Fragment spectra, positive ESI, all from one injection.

{"Spectrum": "S1", "PrecursorMz": 675.4935, "m_z": [675.4937, 673.5414, 658.4859, 657.4829, 613.4950, 590.4684, 589.4641, 588.4591, 571.4517, 570.4473, 542.4536, 436.2805, 435.2777, 421.2606, 417.2675, 348.2418, 128.0041], "intensity": [100, 1, 2, 4, 1, 1, 4, 10, 1, 1, 1, 3, 12, 1, 1, 2, 2], "ann": ["C37H68N2NaO7+ (precursor)", "", "", "C37H66N2NaO6+ loss of H2O", "C36H66N2NaO4+ loss of CH2O3", "", "", "", "", "", "", "", "", "C24H37O6+", "", "", ""]}
Composition C37H68N2NaO7+; not identified further. Class: Carboxylic acids and derivatives. Retention time: 8.9 min.

{"Spectrum": "S2", "PrecursorMz": 675.4935, "m_z": [675.4937, 673.5154, 658.4891, 657.4810, 613.4899, 590.4662, 589.4636, 588.4596, 571.4511, 570.4470, 542.4544, 437.2841, 436.2803, 435.2776, 417.2646, 373.2729, 349.2445, 348.2409, 128.0042], "intensity": [100, 1, 2, 4, 1, 1, 5, 12, 1, 1, 1, 1, 4, 15, 2, 1, 1, 2, 2], "ann": ["C37H68N2NaO7+ (precursor)", "", "", "C37H66N2NaO6+ loss of H2O", "C36H66N2NaO4+ loss of CH2O3", "", "", "", "", "", "", "", "", "", "", "", "", "", ""]}
Composition C37H68N2NaO7+; not identified further. Class: Carboxylic acids and derivatives. Retention time: 8.9 min.

{"Spectrum": "S3", "PrecursorMz": 675.4937, "m_z": [675.4938, 673.5139, 672.4068, 658.4874, 657.4846, 613.4882, 590.4659, 589.4631, 588.4595, 571.4533, 570.4470, 542.4493, 436.2830, 435.2763, 421.2624, 419.2795, 417.2663, 398.3372, 397.3349, 395.3190, 377.3078, 349.2453, 348.2413, 128.0038, 115.0564], "intensity": [100, 3, 1, 2, 4, 1, 1, 5, 13, 1, 1, 1, 4, 13, 1, 1, 1, 1, 3, 1, 1, 1, 2, 3, 1], "ann": ["C37H68N2NaO7+ (precursor)", "", "", "", "C37H66N2NaO6+ loss of H2O", "C36H66N2NaO4+ loss of CH2O3", "", "", "", "", "", "C33H61NNaO3+", "", "C25H39O6+", "", "", "", "", "", "", "", "", "", "", ""]}
Tentatively CC(C)CCCCCCCC=CCCC(=O)OC(CCCCCCCCCCCC(C)C)CC(=O)NCC(=O)NC(CO)C(=O)O or a related isomer (C37H68N2O7, [M+Na]+). Class: Carboxylic acids and derivatives. Retention time: 8.9 min.
Chance of each structure for C37H68N2O7 [M+Na]+: CC(C)CCCCCCCC=CCCC(=O)OC(CCCCCCCCCCCC(C)C)CC(=O)NCC(=O)NC(CO)C(=O)O: 0.38 | CCCCCC=CCCCCCCCC(=O)OC(CCCCCCCC)CCCCCCCC(=O)NCC(=O)NC(CO)C(=O)O: 0.13 | CCCCCC=CCCCCCCCC(=O)OC(CCCCCCC)CCCCCCCCC(=O)NCC(=O)NC(CO)C(=O)O (in silico): 0.03 | other: 0.46

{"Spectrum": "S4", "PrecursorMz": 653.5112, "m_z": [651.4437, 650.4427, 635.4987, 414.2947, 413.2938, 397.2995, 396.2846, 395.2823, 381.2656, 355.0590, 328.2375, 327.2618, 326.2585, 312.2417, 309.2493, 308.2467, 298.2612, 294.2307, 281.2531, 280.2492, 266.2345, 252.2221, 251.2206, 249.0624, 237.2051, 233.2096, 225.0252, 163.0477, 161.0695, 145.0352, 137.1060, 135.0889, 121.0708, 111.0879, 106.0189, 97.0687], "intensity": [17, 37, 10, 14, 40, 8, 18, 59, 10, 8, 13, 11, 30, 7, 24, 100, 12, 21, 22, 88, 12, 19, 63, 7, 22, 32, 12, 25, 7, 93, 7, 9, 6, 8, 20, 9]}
Best ion formula, uncertain: C37H69N2O7+. Another ion of the same compound would help confirm this. Retention time: 8.9 min.

{"Spectrum": "S5", "PrecursorMz": 675.4937, "m_z": [675.4936, 673.5226, 672.3937, 658.4836, 657.4825, 628.4612, 614.5023, 613.4938, 590.4688, 589.4624, 588.4589, 570.4431, 542.4535, 437.2807, 436.2807, 435.2766, 422.2639, 421.2630, 417.2689, 397.3350, 355.0571, 348.2426, 334.2228, 308.2432, 299.0480, 281.0398, 280.2493, 223.0431, 145.0363, 128.0042], "intensity": [100, 2, 1, 2, 5, 1, 1, 1, 1, 5, 12, 2, 1, 1, 3, 13, 1, 2, 1, 1, 1, 2, 1, 1, 1, 1, 1, 1, 1, 2], "ann": ["C37H68N2NaO7+ (precursor)", "", "", "", "C37H66N2NaO6+ loss of H2O", "", "", "C36H66N2NaO4+ loss of CH2O3", "", "", "", "", "", "", "", "C25H39O6+", "", "", "", "", "", "", "C16H32NO6+", "C15H34NO5+", "", "", "", "", "C6H6N2NaO+", ""]}
Tentatively CC(C)CCCCCCCC=CCCC(=O)OC(CCCCCCCCCCCC(C)C)CC(=O)NCC(=O)NC(CO)C(=O)O or a related isomer (C37H68N2O7, [M+Na]+). Class: Carboxylic acids and derivatives. Retention time: 8.9 min.
Chance of each structure for C37H68N2O7 [M+Na]+: CC(C)CCCCCCCC=CCCC(=O)OC(CCCCCCCCCCCC(C)C)CC(=O)NCC(=O)NC(CO)C(=O)O: 0.38 | CCCCCC=CCCCCCCCC(=O)OC(CCCCCCCC)CCCCCCCC(=O)NCC(=O)NC(CO)C(=O)O: 0.13 | CCCCCC=CCCCCCCCC(=O)OC(CCCCCCC)CCCCCCCCC(=O)NCC(=O)NC(CO)C(=O)O (in silico): 0.03 | other: 0.46

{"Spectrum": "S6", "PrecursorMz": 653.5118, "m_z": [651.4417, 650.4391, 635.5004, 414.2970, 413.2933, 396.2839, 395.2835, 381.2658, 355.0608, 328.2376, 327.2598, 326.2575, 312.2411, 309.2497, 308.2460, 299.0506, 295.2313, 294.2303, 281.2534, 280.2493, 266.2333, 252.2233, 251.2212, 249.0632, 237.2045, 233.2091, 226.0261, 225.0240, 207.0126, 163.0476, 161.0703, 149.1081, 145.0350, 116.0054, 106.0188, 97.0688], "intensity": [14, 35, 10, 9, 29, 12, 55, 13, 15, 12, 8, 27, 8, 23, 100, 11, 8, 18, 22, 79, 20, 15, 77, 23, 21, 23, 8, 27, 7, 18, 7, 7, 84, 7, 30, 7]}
Best ion formula, uncertain: C37H69N2O7+. Another ion of the same compound would help confirm this. Retention time: 8.9 min.

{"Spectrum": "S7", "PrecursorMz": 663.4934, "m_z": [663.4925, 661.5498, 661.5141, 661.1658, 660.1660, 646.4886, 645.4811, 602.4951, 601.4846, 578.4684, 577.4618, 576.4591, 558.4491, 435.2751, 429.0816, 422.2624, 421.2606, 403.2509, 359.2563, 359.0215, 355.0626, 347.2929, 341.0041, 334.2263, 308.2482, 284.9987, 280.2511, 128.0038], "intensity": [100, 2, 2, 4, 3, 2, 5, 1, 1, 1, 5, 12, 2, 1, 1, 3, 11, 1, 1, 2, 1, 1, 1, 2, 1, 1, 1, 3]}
Composition C36H68N2NaO7+; not identified further. This scan alone may not settle the call. Retention time: 9.0 min.

{"Spectrum": "S8", "PrecursorMz": 663.4935, "m_z": [663.4929, 661.5376, 661.4718, 660.4310, 646.4888, 645.4789, 621.5569, 601.4981, 578.4672, 577.4641, 576.4590, 558.4446, 531.4587, 530.4547, 436.2774, 435.2762, 422.2644, 421.2607, 406.2513, 403.2506, 395.2847, 359.2581, 359.0183, 341.0080, 334.2253, 326.2606, 308.2437, 280.2476, 251.2205, 239.0796, 237.2070, 233.2086, 167.0313, 149.0193, 145.0354, 128.0034], "intensity": [100, 1, 1, 1, 2, 3, 1, 1, 1, 6, 13, 1, 1, 1, 1, 2, 3, 12, 1, 1, 1, 1, 1, 1, 2, 1, 2, 1, 1, 1, 1, 1, 1, 1, 1, 3], "ann": ["C36H68N2NaO7+ (precursor)", "", "", "", "", "C36H66N2NaO6+ loss of H2O", "", "", "", "", "", "C33H61NNaO4+", "C31H63O6+", "", "", "", "", "", "", "", "C20H40N2NaO4+", "", "", "", "", "", "C15H34NO5+", "", "", "", "", "", "C6H8NaO4+", "C3H5N2O5+", "", ""]}
Tentatively Topostin D (D640), CCCCCCCCCCCCCC(CC(=O)NCC(=O)NC(CO)C(=O)O)OC(=O)CCCCCCCCCCCC(C)C or a related isomer (C36H68N2O7, [M+Na]+). Retention time: 9.0 min.
Chance of each structure for C36H68N2O7 [M+Na]+: CC(C)CCCCCCCCCCCC(=O)OC(CCCCCCCCCCC(C)C)CC(=O)NCC(=O)NC(CO)C(=O)O: 0.30 | Topostin D (D640), CCCCCCCCCCCCCC(CC(=O)NCC(=O)NC(CO)C(=O)O)OC(=O)CCCCCCCCCCCC(C)C: 0.11 | NAGlySer 15:0/16:0, CCCCCCCCCCCCCCC(=O)OC(CCCCCCCC)CCCCCCC(=O)NCC(=O)NC(CO)C(=O)O: 0.04 | CC(C)CCCCCCCCCCCC(CC(=O)NCC(=O)NC(CO)C(=O)O)OC(=O)CCCCCCCCCCC(C)C (in silico): 0.03 | other: 0.52

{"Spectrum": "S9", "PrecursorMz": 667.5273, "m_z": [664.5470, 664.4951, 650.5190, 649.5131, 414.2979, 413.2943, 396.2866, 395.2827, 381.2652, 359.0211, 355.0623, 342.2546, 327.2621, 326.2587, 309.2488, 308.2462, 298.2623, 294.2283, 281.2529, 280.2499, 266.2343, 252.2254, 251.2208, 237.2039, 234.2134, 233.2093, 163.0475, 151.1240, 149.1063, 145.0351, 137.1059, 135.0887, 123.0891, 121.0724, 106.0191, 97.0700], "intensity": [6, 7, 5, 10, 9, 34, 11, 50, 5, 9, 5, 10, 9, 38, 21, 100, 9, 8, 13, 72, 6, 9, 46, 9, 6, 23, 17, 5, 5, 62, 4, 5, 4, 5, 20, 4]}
Losses from the precursor: H2O to 649.5131. Fragments with one fitting formula: 151.1240 C9H15N2+. Retention time: 9.0 min.

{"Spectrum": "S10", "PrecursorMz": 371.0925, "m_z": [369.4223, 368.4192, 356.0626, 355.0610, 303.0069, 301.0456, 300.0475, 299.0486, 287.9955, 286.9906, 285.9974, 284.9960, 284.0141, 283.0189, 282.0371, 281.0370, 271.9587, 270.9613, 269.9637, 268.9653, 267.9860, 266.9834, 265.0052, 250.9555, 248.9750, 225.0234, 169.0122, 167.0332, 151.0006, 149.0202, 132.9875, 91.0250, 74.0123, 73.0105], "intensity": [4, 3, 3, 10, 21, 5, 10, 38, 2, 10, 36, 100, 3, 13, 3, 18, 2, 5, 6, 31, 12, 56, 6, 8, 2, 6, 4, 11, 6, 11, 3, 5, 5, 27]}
Probably not a sample metabolite as such: iron adduct ion, FeC14H23N2O6+. This scan alone may not settle the call. Retention time: 9.1 min.

{"Spectrum": "S11", "PrecursorMz": 677.5093, "m_z": [677.5093, 675.5053, 660.5009, 659.4980, 615.5075, 592.4821, 591.4766, 590.4744, 572.4659, 544.4717, 436.2811, 435.2772, 417.2663, 413.2987, 395.2859, 348.2422, 308.2462, 280.2480, 251.2199, 237.0637, 145.0352, 128.0047], "intensity": [100, 1, 1, 4, 1, 1, 5, 11, 1, 1, 3, 14, 1, 1, 1, 2, 1, 1, 1, 3, 1, 2], "ann": ["", "", "", "C37H68N2NaO6+ loss of H2O", "C36H68N2NaO4+ loss of CH2O3", "", "", "", "", "", "", "", "", "", "C20H40N2NaO4+", "", "", "", "", "", "", ""]}
Ion C37H70N2NaO7+, likely [M+Na]+ of C37H70N2O7; structure open. Retention time: 9.2 min.
Chance of each structure for C37H70N2O7 [M+Na]+: CC(C)CCCCCCCCCCCC(=O)OC(CCCCCCCCCCCC(C)C)CC(=O)NCC(=O)NC(CO)C(=O)O: 0.48 | NAGlySer 15:0/17:0, CCCCCCCCCCCCCCC(=O)OC(CCCCCCCC)CCCCCCCC(=O)NCC(=O)NC(CO)C(=O)O: 0.07 | CCCC(C)CCCCCCCCCC(CC(=O)NCC(=O)NC(CO)C(=O)O)OC(=O)CCCCCCCCCCCC(C)C: 0.05 | other: 0.40

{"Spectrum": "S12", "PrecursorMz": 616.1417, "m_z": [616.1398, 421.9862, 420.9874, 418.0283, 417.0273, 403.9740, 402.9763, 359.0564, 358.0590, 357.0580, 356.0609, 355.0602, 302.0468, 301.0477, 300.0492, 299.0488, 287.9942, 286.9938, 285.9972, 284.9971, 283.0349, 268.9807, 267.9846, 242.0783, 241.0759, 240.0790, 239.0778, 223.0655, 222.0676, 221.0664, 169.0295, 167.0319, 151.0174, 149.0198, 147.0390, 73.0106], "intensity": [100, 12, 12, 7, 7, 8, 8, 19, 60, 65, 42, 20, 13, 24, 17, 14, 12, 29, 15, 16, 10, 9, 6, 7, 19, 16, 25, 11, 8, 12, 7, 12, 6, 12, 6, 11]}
Not annotated. Retention time: 9.9 min.

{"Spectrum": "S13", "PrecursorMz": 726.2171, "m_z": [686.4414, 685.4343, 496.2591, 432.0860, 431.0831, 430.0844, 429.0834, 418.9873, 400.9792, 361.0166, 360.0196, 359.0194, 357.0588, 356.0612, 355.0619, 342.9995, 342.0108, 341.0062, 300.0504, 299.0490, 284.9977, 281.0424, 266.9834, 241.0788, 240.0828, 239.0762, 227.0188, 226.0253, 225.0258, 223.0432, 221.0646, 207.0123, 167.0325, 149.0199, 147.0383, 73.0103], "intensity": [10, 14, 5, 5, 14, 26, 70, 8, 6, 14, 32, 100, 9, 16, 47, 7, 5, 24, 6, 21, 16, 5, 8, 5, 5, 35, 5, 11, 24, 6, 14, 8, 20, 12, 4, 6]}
Candidate ion formulas, none certain: C25H44NO21S+ (score 0.11, explains 89%). Retention time: 10.6 min.

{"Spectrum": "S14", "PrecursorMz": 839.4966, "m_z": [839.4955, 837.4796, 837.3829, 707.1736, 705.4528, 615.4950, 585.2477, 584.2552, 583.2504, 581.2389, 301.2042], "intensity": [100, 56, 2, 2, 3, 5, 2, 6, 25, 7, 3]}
Best ion formula, uncertain: C46H72NaO12+. Retention time: 11.2 min.

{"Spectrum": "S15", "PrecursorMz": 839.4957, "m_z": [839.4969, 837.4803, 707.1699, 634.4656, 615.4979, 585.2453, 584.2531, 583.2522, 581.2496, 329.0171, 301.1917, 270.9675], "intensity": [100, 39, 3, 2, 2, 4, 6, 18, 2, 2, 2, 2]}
Best ion formula, uncertain: C46H72NaO12+. Retention time: 11.2 min.

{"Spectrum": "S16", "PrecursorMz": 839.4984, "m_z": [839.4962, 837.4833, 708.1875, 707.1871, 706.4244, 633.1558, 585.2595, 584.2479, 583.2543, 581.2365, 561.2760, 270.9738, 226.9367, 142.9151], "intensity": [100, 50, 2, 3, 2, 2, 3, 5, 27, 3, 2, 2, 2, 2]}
Best ion formula, uncertain: C46H72NaO12+. This scan alone may not settle the call. Retention time: 11.2 min.

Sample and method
Organism: Rivulariaceae (cyanobacteria)
Instrument: maXis
Study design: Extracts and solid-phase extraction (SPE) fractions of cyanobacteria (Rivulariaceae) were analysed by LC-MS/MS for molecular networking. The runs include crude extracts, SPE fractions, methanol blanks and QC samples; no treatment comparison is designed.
Method: C18 reversed phase LC-MS/MS, maXis Q-TOF, ESI
Dataset: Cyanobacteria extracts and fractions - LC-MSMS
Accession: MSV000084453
